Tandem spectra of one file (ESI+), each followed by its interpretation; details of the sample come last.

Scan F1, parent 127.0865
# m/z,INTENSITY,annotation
127.0864,39,precursor
111.0916,100,
109.0763,11,C6H9N2+ (loss of H2O)
97.0763,8,C5H9N2+ (loss of CH2O)
86.0965,7,
85.0762,55,C4H9N2+ (loss of C2H2O)
84.0808,6,C5H10N+ (loss of HNCO)
84.0558,10,
82.0652,7,C5H8N+ (loss of CH3NO)
81.0448,31,C4H5N2+ (loss of C2H6O)
70.0656,21,C4H8N+ (loss of C2H3NO)
68.0496,6,C4H6N+ (loss of C2H5NO)
59.0609,30,C2H7N2+ (loss of C4H4O)
58.0657,9,C3H8N+ (loss of C3H3NO)
Annotation?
Ion formula C6H11N2O+; adduct and structure open. Eluted at 621 s.

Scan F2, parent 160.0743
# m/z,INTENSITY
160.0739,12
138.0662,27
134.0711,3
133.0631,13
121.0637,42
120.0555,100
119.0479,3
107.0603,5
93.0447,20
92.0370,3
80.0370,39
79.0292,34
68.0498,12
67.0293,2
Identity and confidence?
Mass differences fit HCN to 133.0631. Low-mass fragments fit 120.0555 C6H6N3+, 93.0447 C5H5N2+, 68.0498 C4H6N+. Eluted at 662 s.

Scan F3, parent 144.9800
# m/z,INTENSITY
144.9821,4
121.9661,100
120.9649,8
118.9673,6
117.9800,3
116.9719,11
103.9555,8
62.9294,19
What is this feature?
Likely inorganic or metal-containing ion. Eluted at 711 s.

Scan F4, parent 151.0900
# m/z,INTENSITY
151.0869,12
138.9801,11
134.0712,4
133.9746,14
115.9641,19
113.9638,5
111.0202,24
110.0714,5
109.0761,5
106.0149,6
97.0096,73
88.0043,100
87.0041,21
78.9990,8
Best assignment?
Unassigned. Eluted at 535 s.

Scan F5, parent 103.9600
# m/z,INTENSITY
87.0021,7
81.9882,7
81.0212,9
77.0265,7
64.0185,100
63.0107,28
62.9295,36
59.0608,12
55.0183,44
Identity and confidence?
Not annotated. Eluted at 661 s.

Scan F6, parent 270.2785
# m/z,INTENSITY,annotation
270.2789,100,precursor
263.9967,4,
234.2778,4,
234.1171,5,
191.9959,7,
190.0008,9,
141.9490,4,
134.1641,4,
103.9299,5,
95.0854,6,C7H11+
85.1011,7,C6H13+
71.0857,18,C5H11+
60.0616,4,
57.0703,23,C4H9+
Identity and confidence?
Ion formula C17H36NO+; adduct and structure open. This scan alone may not settle the call. Eluted at 489 s.

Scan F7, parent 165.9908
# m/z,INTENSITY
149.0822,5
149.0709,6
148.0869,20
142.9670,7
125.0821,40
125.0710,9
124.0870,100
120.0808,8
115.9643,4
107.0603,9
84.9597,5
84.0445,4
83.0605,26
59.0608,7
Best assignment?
Unknown. Eluted at 537 s.

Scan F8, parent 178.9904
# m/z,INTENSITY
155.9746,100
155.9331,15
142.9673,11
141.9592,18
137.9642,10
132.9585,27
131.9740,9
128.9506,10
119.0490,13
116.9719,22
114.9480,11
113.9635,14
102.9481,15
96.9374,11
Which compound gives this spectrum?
Likely inorganic or metal-containing ion. This scan alone may not settle the call. Eluted at 710 s.

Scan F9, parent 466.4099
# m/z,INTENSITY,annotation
449.3858,9,
317.2083,4,
239.1487,21,C10H23O6+
133.0858,55,
89.0597,100,
85.1013,9,C6H13+
71.0858,22,C5H11+
60.9514,4,
57.0703,19,C4H9+
What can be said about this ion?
Tentatively CCCCCCCCCCCCCCCOCCOCCOCCOCCOCCO or a related isomer (C25H52O6, [M+NH4]+). Class: Organooxygen compounds. Eluted at 486 s.
Candidates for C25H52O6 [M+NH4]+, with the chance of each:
  CCCCCCCCCCCCCCCOCCOCCOCCOCCOCCO (58%)
  something else (42%)

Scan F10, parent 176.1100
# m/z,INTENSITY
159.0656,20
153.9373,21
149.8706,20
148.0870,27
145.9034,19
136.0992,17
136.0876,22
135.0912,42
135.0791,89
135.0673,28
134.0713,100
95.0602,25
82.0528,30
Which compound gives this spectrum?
Not annotated. Eluted at 566 s.

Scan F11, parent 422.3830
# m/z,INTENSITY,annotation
405.3569,22,C23H49O5+ (loss of NH3)
389.3481,5,
386.8369,6,
212.8065,5,
195.1227,43,C8H19O5+
177.1111,8,
133.0858,39,
119.1499,4,
107.0705,7,C4H11O3+
89.0597,100,
85.1014,8,C6H13+
73.0649,4,C4H9O+
71.0857,23,C5H11+
57.0704,10,C4H9+
Identity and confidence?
[M+NH4]+ of C23H48O5; probably 2-[2-[2-(2-pentadecoxyethoxy)ethoxy]ethoxy]ethanol, CCCCCCCCCCCCCCCOCCOCCOCCOCCO or a near isomer. Class: Organooxygen compounds. Eluted at 487 s.
Candidates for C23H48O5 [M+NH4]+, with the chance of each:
  2-[2-[2-(2-pentadecoxyethoxy)ethoxy]ethoxy]ethanol, CCCCCCCCCCCCCCCOCCOCCOCCOCCO (71%)
  something else (29%)

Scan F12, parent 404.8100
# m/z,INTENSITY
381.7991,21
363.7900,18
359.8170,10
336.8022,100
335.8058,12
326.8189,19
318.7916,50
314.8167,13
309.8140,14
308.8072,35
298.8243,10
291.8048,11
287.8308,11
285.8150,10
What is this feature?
Likely inorganic or metal-containing ion. Eluted at 727 s.

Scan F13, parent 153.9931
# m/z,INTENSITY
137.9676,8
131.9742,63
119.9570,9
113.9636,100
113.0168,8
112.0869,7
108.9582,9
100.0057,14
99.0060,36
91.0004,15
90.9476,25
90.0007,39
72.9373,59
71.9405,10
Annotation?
Likely inorganic or metal-containing ion. Eluted at 499 s.

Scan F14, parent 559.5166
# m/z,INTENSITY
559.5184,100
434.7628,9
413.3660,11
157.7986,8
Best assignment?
Ion formula C34H68N2NaO2+; adduct and structure open. This ion alone may not settle the call. Eluted at 694 s.

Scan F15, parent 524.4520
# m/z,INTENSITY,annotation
364.3636,7,
168.9116,7,
145.1219,13,C8H17O2+
133.0856,23,
108.0993,6,
89.0597,100,
87.0435,6,C4H7O2+
85.1013,9,C6H13+
73.0648,8,C4H9O+
71.0856,10,C5H11+
57.0704,30,C4H9+
What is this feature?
Tentatively CCCCCCCCCCCCCCCCOCCOCCOCCOCCOCCOCCO or a related isomer (C28H58O7, [M+NH4]+). Class: Organooxygen compounds. Eluted at 505 s.
Candidates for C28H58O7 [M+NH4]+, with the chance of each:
  CCCCCCCCCCCCCCCCOCCOCCOCCOCCOCCOCCO (64%)
  something else (36%)

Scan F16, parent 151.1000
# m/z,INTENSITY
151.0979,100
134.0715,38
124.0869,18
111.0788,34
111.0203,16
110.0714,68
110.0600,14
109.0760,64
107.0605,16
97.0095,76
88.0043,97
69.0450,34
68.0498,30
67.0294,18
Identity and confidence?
Low-mass fragments fit 110.0600 C6H8NO+, 69.0450 C3H5N2+, 68.0498 C4H6N+, 67.0294 C3H3N2+. Eluted at 582 s.

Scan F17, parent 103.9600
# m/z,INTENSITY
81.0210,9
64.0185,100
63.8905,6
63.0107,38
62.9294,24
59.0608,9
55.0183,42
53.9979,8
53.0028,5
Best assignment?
No confident match or formula. Eluted at 700 s.

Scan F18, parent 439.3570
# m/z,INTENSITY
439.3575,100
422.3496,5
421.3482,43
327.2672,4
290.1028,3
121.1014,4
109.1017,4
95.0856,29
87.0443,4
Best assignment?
Ion formula C30H47O2+; adduct and structure open. Eluted at 523 s.

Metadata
Source: Homo sapiens
Acquired on: Q Exactive
Preparation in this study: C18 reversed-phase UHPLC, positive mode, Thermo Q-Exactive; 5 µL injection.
This injection: time: 10:00; method: C18 reversed-phase, positive mode, Q Exactive
Study: SEED - - part 1 Jan 2018
Tags: SEED, Human
